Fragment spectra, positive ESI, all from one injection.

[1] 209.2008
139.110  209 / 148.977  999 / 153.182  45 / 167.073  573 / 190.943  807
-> The ion is C13H25N2+. A better scan would help confirm this. Some main peaks are unassigned, so the spectrum may be mixed. Retention 1754 s.

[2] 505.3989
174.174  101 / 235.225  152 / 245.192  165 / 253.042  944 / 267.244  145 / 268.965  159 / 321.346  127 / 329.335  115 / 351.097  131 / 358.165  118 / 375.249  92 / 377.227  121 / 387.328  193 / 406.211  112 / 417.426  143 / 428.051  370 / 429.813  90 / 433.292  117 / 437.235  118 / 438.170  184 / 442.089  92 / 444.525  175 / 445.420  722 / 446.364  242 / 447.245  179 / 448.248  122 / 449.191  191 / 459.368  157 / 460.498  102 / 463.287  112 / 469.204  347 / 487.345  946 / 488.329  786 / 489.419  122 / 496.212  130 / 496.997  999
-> Tentative composition C30H53N2O4+. A better scan would help confirm this. Retention 1754 s.

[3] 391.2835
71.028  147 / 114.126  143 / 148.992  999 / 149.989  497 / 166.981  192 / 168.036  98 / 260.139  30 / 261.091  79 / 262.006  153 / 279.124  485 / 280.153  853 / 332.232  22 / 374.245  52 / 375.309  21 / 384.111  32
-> Tentative composition C24H39O4+. A better scan would help confirm this. Some main peaks are unassigned, so the spectrum may be mixed. Retention 1731 s.

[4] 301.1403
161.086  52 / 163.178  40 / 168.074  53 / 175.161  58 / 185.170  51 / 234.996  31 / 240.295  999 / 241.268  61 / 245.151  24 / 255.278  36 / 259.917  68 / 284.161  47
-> The ion is C16H22NaO4+. Another ion of the same compound would help confirm this. Retention 1757 s.

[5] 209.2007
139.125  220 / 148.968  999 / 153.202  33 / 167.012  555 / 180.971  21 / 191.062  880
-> The ion is C13H25N2+. A better scan would help confirm this. Some main peaks are unassigned, so the spectrum may be mixed. Retention 1745 s.

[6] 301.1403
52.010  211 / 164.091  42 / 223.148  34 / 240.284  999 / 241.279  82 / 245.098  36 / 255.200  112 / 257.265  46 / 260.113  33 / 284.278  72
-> The ion is C16H22NaO4+. Another ion of the same compound would help confirm this. Retention 1737 s.

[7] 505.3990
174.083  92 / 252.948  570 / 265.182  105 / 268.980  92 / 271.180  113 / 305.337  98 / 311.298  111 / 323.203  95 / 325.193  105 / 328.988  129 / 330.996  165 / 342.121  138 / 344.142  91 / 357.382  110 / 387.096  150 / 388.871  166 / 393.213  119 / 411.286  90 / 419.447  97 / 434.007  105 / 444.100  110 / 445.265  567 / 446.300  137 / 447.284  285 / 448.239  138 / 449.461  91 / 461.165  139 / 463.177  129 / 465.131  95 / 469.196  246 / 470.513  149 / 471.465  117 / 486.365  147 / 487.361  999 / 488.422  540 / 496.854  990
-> Tentative composition C30H53N2O4+. A better scan would help confirm this. Retention 1763 s.

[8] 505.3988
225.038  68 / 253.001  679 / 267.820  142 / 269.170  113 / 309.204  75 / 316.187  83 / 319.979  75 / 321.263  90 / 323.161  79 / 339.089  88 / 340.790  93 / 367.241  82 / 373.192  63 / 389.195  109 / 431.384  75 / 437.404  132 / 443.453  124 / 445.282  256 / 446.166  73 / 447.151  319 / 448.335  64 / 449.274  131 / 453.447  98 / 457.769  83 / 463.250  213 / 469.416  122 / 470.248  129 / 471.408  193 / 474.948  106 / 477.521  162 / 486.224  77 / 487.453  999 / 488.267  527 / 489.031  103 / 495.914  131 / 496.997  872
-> Tentative composition C30H53N2O4+. A better scan would help confirm this. Some main peaks are unassigned, so the spectrum may be mixed. Retention 1734 s.

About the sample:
MS platform: LTQ Velos ETD
Run type: blank
Method: lipidomics LC-MS/MS positive mode
Title: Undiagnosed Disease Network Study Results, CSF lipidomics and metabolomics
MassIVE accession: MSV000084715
